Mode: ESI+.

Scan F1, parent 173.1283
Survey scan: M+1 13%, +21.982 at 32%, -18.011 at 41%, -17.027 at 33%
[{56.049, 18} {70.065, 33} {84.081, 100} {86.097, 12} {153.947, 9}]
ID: Ion C8H17N2O2+, likely [M+H]+ of C8H16N2O2; structure open. (p = 0.85). Observed at 13.6 min. Energy setting: 50.
Peak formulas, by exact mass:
  86.097 = C5H12N+ loss of C3H5NO2
  84.081 = C5H10N+ loss of C3H7NO2
  70.065 = C4H8N+
  56.049 = C3H6N+

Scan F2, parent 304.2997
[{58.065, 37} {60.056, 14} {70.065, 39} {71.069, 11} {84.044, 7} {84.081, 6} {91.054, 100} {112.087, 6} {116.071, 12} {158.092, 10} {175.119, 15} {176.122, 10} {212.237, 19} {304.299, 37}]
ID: The ion is C21H38N+. A better scan would help confirm this. (p = 0.97) The spectrum may be mixed. Observed at 13.6 min. Energy setting: 50.
Peak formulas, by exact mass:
  304.299 = C21H38N+ (precursor)
  212.237 = C14H30N+ loss of C7H8
  91.054 = C7H7+
  84.081 = C5H10N+
  70.065 = C4H8N+
  58.065 = C3H8N+

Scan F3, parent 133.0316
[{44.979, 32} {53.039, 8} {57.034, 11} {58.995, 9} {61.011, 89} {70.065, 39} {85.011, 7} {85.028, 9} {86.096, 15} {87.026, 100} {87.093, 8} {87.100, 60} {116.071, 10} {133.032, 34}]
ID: Losses from the precursor: CH2O2 to 87.026. Fragments with one fitting formula: 85.028 C4H5O2+, 57.034 C3H5O+, 53.039 C4H5+. The spectrum may be mixed. Observed at 13.6 min. Energy setting: 50.

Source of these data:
Species: Escherichia coli
MS platform: Thermo Orbitrap Exploris 240
Sample metadata: time: 2 h; material: culture supernatant; strain: clinical isolate; dose: 4x MIC
Data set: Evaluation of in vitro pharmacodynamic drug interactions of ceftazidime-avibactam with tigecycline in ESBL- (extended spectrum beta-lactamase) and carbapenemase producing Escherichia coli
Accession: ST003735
